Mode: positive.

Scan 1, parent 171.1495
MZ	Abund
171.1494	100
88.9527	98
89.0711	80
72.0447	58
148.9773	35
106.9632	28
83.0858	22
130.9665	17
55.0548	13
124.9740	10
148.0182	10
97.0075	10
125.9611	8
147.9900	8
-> C9H19N2O+; most likely C9H18N2O as [M+H]+. No structure assigned. Eluted at 3.0 min.

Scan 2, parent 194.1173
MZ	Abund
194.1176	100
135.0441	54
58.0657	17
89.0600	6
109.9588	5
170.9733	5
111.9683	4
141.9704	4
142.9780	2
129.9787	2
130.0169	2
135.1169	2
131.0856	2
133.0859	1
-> [M]+ of C11H16NO2; best candidate, uncertain: (4-carboxyphenyl)methyl-trimethylazanium, C[N+](C)(C)Cc1ccc(C(=O)O)cc1. Eluted at 3.0 min.
Possible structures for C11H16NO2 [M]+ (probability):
  (4-carboxyphenyl)methyl-trimethylazanium, C[N+](C)(C)Cc1ccc(C(=O)O)cc1 0.54
  (3-carboxyphenyl)methyl-trimethylazanium, C[N+](C)(C)Cc1cccc(C(=O)O)c1 0.06
  something else 0.40
Peak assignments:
  58.0657: C3H8N+
  135.0441: C8H7O2+ (C3H9N lost)
  194.1176: C11H16NO2+ precursor

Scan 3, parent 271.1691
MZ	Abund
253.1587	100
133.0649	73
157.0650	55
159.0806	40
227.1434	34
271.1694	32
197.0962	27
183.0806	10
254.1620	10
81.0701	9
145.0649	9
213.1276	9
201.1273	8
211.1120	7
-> Likely Estrone, CC12CCC3c4ccc(O)cc4CCC3C1CCC2=O or a close isomer (C18H22O2, [M+H]+). Likely class: Steroids and steroid derivatives. Eluted at 3.1 min.
Possible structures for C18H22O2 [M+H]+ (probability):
  Estrone, CC12CCC3c4ccc(O)cc4CCC3C1CCC2=O 0.26
  CC12CCC(=O)C1C1CCc3cc(O)ccc3C1CC2 0.05
  CC12CCC3c4ccc(O)cc4CCC3C1CC(=O)C2 0.03
  CC12CCC3c4ccc(O)cc4CCC3C1CC1OC12 0.03
  something else 0.63
Peak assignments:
  81.0701: C6H9+
  133.0649: C9H9O+
  145.0649: C10H9O+
  157.0650: C11H9O+
  159.0806: C11H11O+
  183.0806: C13H11O+ (C5H12O lost)
  197.0962: C14H13O+ (C4H10O lost)
  201.1273: C14H17O+ (C4H6O lost)
  211.1120: C15H15O+ (C3H8O lost)
  213.1276: C15H17O+ (C3H6O lost)
  227.1434: C16H19O+ (C2H4O lost)
  253.1587: C18H21O+ (H2O lost)
  271.1694: C18H23O2+ precursor

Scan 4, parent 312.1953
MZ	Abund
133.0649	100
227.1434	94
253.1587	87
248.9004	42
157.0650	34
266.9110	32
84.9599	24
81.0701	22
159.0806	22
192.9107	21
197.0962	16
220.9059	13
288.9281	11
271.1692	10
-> Small ions: 81.0701 C6H9+. Ranked ion formulas (unconfirmed): C20H26NO2+, score 0.36. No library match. Eluted at 3.1 min.

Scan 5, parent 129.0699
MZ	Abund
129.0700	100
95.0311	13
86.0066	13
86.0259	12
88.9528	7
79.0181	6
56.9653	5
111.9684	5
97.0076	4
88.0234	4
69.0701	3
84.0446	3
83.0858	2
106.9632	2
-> Ion formula probably C10H9+. Eluted at 3.1 min.

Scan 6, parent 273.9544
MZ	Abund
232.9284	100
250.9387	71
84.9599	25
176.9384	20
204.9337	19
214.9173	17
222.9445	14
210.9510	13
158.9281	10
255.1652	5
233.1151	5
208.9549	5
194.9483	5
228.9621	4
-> Reads as inorganic or metal-containing ion. Eluted at 3.1 min.

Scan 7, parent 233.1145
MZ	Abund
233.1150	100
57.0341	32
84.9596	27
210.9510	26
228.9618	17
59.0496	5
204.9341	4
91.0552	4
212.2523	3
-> Reads as inorganic or metal-containing ion. Eluted at 3.1 min.

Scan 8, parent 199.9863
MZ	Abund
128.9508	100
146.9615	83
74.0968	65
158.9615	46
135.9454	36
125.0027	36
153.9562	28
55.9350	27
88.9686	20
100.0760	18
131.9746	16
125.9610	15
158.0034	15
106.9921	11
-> Reads as inorganic or metal-containing ion. Eluted at 3.1 min.

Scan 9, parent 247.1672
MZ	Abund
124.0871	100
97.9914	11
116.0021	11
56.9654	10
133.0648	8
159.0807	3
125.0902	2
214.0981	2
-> Ion formula probably C12H19N6+. This scan alone may not settle the call. Eluted at 3.1 min.
Peak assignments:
  124.0871: C6H10N3+

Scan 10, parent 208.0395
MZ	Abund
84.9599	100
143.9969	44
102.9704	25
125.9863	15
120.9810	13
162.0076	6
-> Reads as calcium adduct ion (CaC7H10N3O2+). Eluted at 3.1 min.

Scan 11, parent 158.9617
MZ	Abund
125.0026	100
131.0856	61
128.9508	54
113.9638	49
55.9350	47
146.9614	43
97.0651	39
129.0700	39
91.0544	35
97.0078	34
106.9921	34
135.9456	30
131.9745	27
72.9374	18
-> Reads as iron adduct ion (FeC3H5NO3+). Eluted at 3.2 min.

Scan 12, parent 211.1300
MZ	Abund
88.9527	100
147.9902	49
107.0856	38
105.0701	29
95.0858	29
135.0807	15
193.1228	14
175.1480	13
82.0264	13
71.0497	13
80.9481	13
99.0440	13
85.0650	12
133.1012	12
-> Ion formula probably C10H20NaO3+. This spectrum alone may not be enough to confirm it. Eluted at 3.2 min.

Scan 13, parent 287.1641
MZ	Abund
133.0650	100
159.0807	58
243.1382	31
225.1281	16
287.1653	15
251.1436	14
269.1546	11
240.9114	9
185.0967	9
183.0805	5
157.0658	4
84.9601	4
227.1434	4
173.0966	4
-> C18H23O3+; most likely C18H22O3 as [M+H]+. No structure assigned. Eluted at 3.2 min.
Possible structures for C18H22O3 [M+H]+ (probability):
  16alpha-hydroxyestrone, CC12CCC3c4ccc(O)cc4CCC3C1CC(=O)C2O 0.17
  Estrolactone, CC12CCC3c4ccc(O)cc4CCC3C1CCC(=O)O2 0.10
  CC12CCC3c4ccc(O)cc4CCC3C1CC(=O)OC2 0.08
  CC12CCC(=O)OC1CCC2C1CCc2cc(O)ccc21 0.07
  15alpha-hydroxyestrone, CC12CCC3c4ccc(O)cc4CCC3C1C(O)CC2=O 0.05
  something else 0.53
Peak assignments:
  133.0650: C9H9O+
  157.0658: C11H9O+
  159.0807: C11H11O+
  183.0805: C13H11O+
  185.0967: C13H13O+
  225.1281: C16H17O+ (C2H6O2 lost)
  243.1382: C16H19O2+ (C2H4O lost)
  251.1436: C18H19O+ (2 H2O lost)
  269.1546: C18H21O2+ (H2O lost)
  287.1653: C18H23O3+ precursor

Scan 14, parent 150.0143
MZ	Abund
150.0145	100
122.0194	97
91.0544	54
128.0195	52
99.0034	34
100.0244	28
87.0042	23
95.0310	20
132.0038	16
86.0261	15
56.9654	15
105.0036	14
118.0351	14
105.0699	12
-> Neutral losses: H2O to 132.0038, CO to 122.0194. No confident formula. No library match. Eluted at 3.2 min.

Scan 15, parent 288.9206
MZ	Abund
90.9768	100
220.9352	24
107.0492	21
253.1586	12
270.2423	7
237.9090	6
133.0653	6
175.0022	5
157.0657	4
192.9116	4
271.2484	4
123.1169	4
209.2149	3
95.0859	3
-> Reads as inorganic or metal-containing ion. This scan alone may not settle the call. Eluted at 3.2 min.

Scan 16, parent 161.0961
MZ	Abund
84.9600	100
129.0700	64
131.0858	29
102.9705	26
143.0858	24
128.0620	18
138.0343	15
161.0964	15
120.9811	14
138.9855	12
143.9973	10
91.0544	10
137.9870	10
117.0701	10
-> Ion formula C11H13O+; adduct and structure open. Much of the strong signal is not assigned to this ion. Eluted at 3.2 min.

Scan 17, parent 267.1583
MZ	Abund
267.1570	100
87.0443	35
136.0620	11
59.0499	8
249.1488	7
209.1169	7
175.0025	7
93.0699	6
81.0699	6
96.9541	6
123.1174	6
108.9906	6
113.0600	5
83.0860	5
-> Neutral losses: H2O to 249.1488. Small ions: 136.0620 C5H6N5+, 123.1174 C9H15+, 113.0600 C6H9O2+, 93.0699 C7H9+, 87.0443 C4H7O2+, 83.0860 C6H11+, 81.0699 C6H9+. Commonly read as 136.0620 (protonated adenine), though other structures fit. No confident formula. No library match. Eluted at 3.2 min.

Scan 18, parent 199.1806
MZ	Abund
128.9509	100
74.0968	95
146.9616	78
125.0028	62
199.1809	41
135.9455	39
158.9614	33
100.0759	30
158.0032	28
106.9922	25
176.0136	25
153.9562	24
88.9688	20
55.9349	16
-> Ion formula C11H23N2O+; adduct and structure open. This ion alone may not settle the call. Much of the strong signal is not assigned to this ion. Eluted at 3.2 min.

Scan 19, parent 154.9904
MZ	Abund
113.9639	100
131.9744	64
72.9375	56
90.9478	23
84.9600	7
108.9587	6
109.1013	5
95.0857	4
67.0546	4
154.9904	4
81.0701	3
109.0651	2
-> Reads as inorganic or metal-containing ion. Eluted at 3.3 min.

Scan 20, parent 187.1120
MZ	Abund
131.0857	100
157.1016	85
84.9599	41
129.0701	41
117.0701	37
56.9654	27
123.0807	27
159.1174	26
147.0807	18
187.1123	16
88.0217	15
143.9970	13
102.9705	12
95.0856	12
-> Ion formula probably C13H15O+. Eluted at 3.3 min.
Peak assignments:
  95.0856: C7H11+ (C6H4O lost)
  117.0701: C9H9+ (C4H6O lost)
  123.0807: C8H11O+ (C5H4 lost)
  129.0701: C10H9+ (C3H6O lost)
  131.0857: C10H11+ (C3H4O lost)
  147.0807: C10H11O+ (C3H4 lost)
  157.1016: C12H13+ (CH2O lost)
  159.1174: C12H15+ (CO lost)
  187.1123: C13H15O+ precursor

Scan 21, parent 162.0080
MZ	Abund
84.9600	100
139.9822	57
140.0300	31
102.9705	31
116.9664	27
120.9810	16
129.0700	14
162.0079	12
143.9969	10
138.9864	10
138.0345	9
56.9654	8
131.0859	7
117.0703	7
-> Reads as inorganic or metal-containing ion. Eluted at 3.3 min.

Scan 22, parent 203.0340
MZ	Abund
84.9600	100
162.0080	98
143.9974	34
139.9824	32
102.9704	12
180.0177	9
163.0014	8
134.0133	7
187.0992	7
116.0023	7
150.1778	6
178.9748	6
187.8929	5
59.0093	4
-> Reads as calcium adduct ion (CaC5H11N2O4+). Eluted at 3.3 min.

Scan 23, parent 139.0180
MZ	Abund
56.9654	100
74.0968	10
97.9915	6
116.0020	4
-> Reads as inorganic or metal-containing ion. Eluted at 3.4 min.

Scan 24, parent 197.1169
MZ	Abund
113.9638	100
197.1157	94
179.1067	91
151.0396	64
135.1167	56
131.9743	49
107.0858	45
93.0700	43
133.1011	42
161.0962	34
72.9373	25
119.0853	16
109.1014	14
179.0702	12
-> Neutral losses: H2O to 179.1067, 2 H2O to 161.0962, CH2O2 + H2O to 133.1011. Small ions: 135.1167 C10H15+, 133.1011 C10H13+, 119.0853 C9H11+, 109.1014 C8H13+, 107.0858 C8H11+, 93.0700 C7H9+. No confident formula. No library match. Eluted at 3.4 min.

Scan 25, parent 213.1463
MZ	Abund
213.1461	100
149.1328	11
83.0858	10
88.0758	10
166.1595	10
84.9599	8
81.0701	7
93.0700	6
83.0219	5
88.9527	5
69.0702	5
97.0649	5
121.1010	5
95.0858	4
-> No confident formula. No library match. Eluted at 3.4 min.

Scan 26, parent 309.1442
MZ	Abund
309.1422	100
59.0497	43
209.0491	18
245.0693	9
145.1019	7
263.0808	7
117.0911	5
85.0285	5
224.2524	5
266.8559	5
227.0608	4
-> Small ions: 145.1019 C11H13+, 117.0911 C6H13O2+, 85.0285 C4H5O2+, 59.0497 C3H7O+. No confident formula. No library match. Eluted at 3.4 min.

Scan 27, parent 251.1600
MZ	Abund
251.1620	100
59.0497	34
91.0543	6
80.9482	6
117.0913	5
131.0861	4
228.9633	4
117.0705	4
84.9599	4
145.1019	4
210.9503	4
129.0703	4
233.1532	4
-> Small ions: 145.1019 C11H13+, 131.0861 C10H11+, 117.0913 C6H13O2+, 117.0705 C9H9+, 59.0497 C3H7O+. No confident formula. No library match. Eluted at 3.5 min.

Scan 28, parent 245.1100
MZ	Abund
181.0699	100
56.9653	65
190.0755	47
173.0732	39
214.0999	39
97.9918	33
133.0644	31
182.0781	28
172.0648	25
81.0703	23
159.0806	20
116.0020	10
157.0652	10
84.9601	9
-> Small ions: 81.0703 C6H9+. No confident formula. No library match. Eluted at 3.5 min.

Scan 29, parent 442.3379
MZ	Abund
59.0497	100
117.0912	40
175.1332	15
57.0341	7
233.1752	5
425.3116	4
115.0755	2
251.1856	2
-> [M+NH4]+ of C21H44O8, probably PPG (7), CC(O)COC(C)COC(C)COC(C)COC(C)COC(C)COC(C)CO. Likely class: Organooxygen compounds. Eluted at 3.5 min.
Possible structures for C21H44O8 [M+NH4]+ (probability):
  PPG (7), CC(O)COC(C)COC(C)COC(C)COC(C)COC(C)COC(C)CO 0.86
  CC(O)COCC(C)OCC(C)OCC(C)OCC(C)OCC(C)OCC(C)O 0.03
  something else 0.11
Peak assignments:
  57.0341: C3H5O+
  59.0497: C3H7O+
  117.0912: C6H13O2+
  175.1332: C9H19O3+
  233.1752: C12H25O4+

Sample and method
Species: Homo sapiens
Mass spectrometer: Q Exactive
Study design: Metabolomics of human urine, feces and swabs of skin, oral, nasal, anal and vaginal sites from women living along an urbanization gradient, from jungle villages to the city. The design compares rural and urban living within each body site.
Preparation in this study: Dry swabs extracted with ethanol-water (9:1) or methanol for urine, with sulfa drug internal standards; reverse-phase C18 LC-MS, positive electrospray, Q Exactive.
Run type: standard
Method: C18 positive ESI, Q Exactive
Material: standard mix of compounds
Data set: Amerindians UrbanizationGradient
